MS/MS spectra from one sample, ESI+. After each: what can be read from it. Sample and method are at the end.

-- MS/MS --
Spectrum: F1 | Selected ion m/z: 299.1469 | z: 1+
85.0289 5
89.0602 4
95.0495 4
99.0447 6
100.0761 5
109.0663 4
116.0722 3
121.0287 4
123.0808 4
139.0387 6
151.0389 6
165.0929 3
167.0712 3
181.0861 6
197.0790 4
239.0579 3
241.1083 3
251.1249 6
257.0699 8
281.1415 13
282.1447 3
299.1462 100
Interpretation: Ion formula probably C13H24NaO6+. Observed at 1.5 min.

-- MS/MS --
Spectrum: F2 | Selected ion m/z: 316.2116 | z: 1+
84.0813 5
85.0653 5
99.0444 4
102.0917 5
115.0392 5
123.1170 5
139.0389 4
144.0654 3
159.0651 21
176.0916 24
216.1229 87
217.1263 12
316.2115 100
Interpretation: [M+H]+ of C16H29NO5; best candidate, uncertain: COC(=O)CCC(=O)OCCN1C(C)(C)CC(O)CC1(C)C. Confidence 0.65. Observed at 1.5 min.
Assigned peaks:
- 316.2115: precursor
- 216.1229: C10H18NO4+
- 176.0916: C7H14NO4+
- 159.0651: C7H11O4+
- 139.0389: C7H7O3+
- 123.1170: C9H15+
- 115.0392: C5H7O3+
- 102.0917: C5H12NO+
- 99.0444: C5H7O2+
- 85.0653: C5H9O+
- 84.0813: C5H10N+
Structure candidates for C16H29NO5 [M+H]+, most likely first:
- 65% COC(=O)CCC(=O)OCCN1C(C)(C)CC(O)CC1(C)C
- 6% C=C(CC(=O)OC)OOCCN1C(C)(C)CC(O)CC1(C)C
- 3% COC(=O)CCC(=O)OCCN1C(C)(C)CCC(O)C1(C)C
- 26% something else

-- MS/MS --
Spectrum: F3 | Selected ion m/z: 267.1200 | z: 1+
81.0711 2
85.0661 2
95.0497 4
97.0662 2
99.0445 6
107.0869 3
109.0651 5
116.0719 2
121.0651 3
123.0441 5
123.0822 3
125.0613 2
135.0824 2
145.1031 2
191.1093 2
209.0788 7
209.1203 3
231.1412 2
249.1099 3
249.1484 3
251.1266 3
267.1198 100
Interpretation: Ion formula probably C12H20NaO5+. This scan alone may not settle the call. Observed at 1.5 min.

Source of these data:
Source given for the study: environmental samples
Mass spectrometer: Q-Exactive
Preparation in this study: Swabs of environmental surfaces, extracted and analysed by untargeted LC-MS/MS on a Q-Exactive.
Material: environmental swab
Setting: human habitat
Study: MS Human Habitat Group 2
